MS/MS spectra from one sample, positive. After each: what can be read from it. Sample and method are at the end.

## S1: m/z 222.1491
55.0541=1198 "C4H7+"
57.0711=1038
73.0470=1158
77.0407=958
86.0973=1556 "C5H12N+"
87.0410=978
91.0330=599
91.0538=10000 "C7H7+"
93.0351=759
98.9845=839
105.0707=978 "C8H9+"
123.0801=619 "C8H11O+ loss of C5H9NO"
130.0860=3394 "C6H12NO2+ loss of C7H8"
130.1081=1338
149.0238=2595
167.0359=818
207.0387=439
-> Best ion formula, uncertain: C13H20NO2+. (p = 0.84). Elutes at 1381 s.

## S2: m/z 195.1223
45.0333=10000 "C2H5O+"
59.0596=656
67.0538=908 "C5H7+"
89.0725=723
93.0570=571
93.0705=622 "C7H9+"
109.0648=1109 "C7H9O+ loss of CH10O4"
111.0794=723 "C7H11O+ loss of CH8O4"
121.0879=672
121.1021=823
125.0920=706
126.0932=1025
134.0963=689
136.0808=706
137.0932=706
139.1087=1025
153.0746=605 "C5H13O5+ loss of C3H6"
176.0721=823
-> Likely formula C8H18O5 ([M+H]+, ion C8H19O5+). (p = 0.86). Elutes at 1383 s.

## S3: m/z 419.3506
57.0545=754
57.0690=797 "C4H9+"
58.0071=754
69.0702=884 "C5H9+"
71.0860=3059 "C5H11+"
80.9505=623
85.1009=1203 "C6H13+"
85.1121=696
90.9756=1232
106.9668=739
107.0486=10000 "C7H7O+"
107.0826=1188
108.0513=797
122.0475=594
135.0201=652
141.1678=652
149.0238=2159
149.0593=3450 "C9H9O2+"
-> Likely formula C27H46O3 ([M+H]+, ion C27H47O3+). (p = 0.93). Elutes at 1390 s.
Structure candidates for C27H46O3 [M+H]+, most likely first: octadecyl 3-(4-hydroxyphenyl)propanoate, CCCCCCCCCCCCCCCCCCOC(=O)CCc1ccc(O)cc1 29% | not listed 71%

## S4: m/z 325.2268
57.0687=638
59.0602=668 "C2H7N2+"
84.0132=419
84.0813=548 "C5H10N+"
86.0960=6792 "C5H12N+"
91.0536=10000 "C7H7+ benzyl/tropylium"
92.0579=1127
98.9838=2542
105.0312=738
107.0847=548 "C8H11+ from *c1c(C)cccc1C"
123.0818=419
174.9906=987
233.1664=1895
234.1672=608
325.2263=847 "precursor"
-> Likely Denatonium, CC[N+](CC)(CC(=O)Nc1c(C)cccc1C)Cc1ccccc1 (C21H29N2O, [M]+). (p = 0.87). Elutes at 1390 s.
Structure candidates for C21H29N2O [M]+, most likely first: Denatonium, CC[N+](CC)(CC(=O)Nc1c(C)cccc1C)Cc1ccccc1 87% | not listed 13%

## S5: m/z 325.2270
59.0609=969 "C2H7N2+"
71.0853=579 "C5H11+"
80.9289=615
83.0853=626 "C6H11+"
84.0826=863
86.0960=7153 "C5H12N+"
87.0449=733
87.1005=555
91.0537=10000 "C7H7+ benzyl/tropylium"
92.0583=1926
98.9842=2954
105.0673=792
110.0700=591
142.0764=674
174.9913=2471
227.1837=745
233.1652=4031 "C14H21N2O+ loss of C7H8"
325.2248=1466 "precursor"
-> Likely Denatonium, CC[N+](CC)(CC(=O)Nc1c(C)cccc1C)Cc1ccccc1 (C21H29N2O, [M]+). Class: Carboxylic acids and derivatives. (p = 0.86). Elutes at 1390 s.
Structure candidates for C21H29N2O [M]+, most likely first: Denatonium, CC[N+](CC)(CC(=O)Nc1c(C)cccc1C)Cc1ccccc1 86% | not listed 14%

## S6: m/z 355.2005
44.9790=851
56.0550=778
59.0618=646
81.0676=455
82.9467=778
83.0840=470
84.0846=485
86.0961=8589 "C5H12N+"
91.0542=10000 "C7H7+"
92.0569=1042
173.0555=441
178.0859=2100 "C10H12NO2+"
185.0815=661
247.1467=911 "C19H19+"
254.0757=734
263.1407=1997
264.1394=485 "C18H18NO+ loss of C3H9NO2"
355.2019=3774 "precursor"
-> Best ion formula, uncertain: C21H27N2O3+. A better scan would help confirm this. (p = 0.81). Elutes at 1390 s.

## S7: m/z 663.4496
57.0703=1503 "C4H9+ from *C(C)(C)C"
82.9462=610
101.0161=579
123.0811=595 "C8H11O+"
251.0469=955 "C12H12O4P+"
256.1937=626
363.1727=579
383.1406=1877 "C22H24O4P+"
384.1480=1799 "C22H25O4P+•"
439.2033=10000 "C26H32O4P+"
440.2110=1299 "C26H33O4P+•"
463.2534=563
495.2679=5464 "C30H40O4P+"
496.2684=4226
528.9152=673
551.3311=2612 "C34H48O4P+"
607.3865=1064
663.4564=4727 "precursor"
-> Likely Tris(2,4-di-tert-butylphenyl)phosphate, CC(C)(C)c1ccc(OP(=O)(Oc2ccc(C(C)(C)C)cc2C(C)(C)C)Oc2ccc(C(C)(C)C)cc2C(C)(C)C)c(C(C)(C)C)c1 (C42H63O4P, [M+H]+). (p = 0.76). Elutes at 1387 s.
Structure candidates for C42H63O4P [M+H]+, most likely first: Tris(2,4-di-tert-butylphenyl)phosphate, CC(C)(C)c1ccc(OP(=O)(Oc2ccc(C(C)(C)C)cc2C(C)(C)C)Oc2ccc(C(C)(C)C)cc2C(C)(C)C)c(C(C)(C)C)c1 76% | not listed 24%

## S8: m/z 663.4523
57.0340=1259 "C3H5O+"
57.0715=2373
59.0641=1283
133.1000=944
216.9215=992
275.1557=1017
383.1441=4285
384.1425=2324
439.2051=6709 "C26H32O4P+"
440.2056=2179
440.2536=992
441.2075=1477
495.2663=10000 "C30H40O4P+"
496.2719=5449 "C30H41O4P+•"
551.3250=2252 "C34H48O4P+"
552.3356=1719 "C34H49O4P+•"
607.3968=1864
663.4523=6733 "precursor"
-> Likely Tris(2,4-di-tert-butylphenyl)phosphate, CC(C)(C)c1ccc(OP(=O)(Oc2ccc(C(C)(C)C)cc2C(C)(C)C)Oc2ccc(C(C)(C)C)cc2C(C)(C)C)c(C(C)(C)C)c1 (C42H63O4P, [M+H]+). (p = 0.80). Elutes at 1388 s.
Structure candidates for C42H63O4P [M+H]+, most likely first: Tris(2,4-di-tert-butylphenyl)phosphate, CC(C)(C)c1ccc(OP(=O)(Oc2ccc(C(C)(C)C)cc2C(C)(C)C)Oc2ccc(C(C)(C)C)cc2C(C)(C)C)c(C(C)(C)C)c1 80% | not listed 20%

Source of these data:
Source: Nepenthes x ventrata
MS platform: Bruker Daltonics maXis series
Run details: extract: non-polar (MTBE); treatment: untreated (no prey); material: leaf blade; time: 72 h; method: diluted 1:10 injection, positive mode
Title: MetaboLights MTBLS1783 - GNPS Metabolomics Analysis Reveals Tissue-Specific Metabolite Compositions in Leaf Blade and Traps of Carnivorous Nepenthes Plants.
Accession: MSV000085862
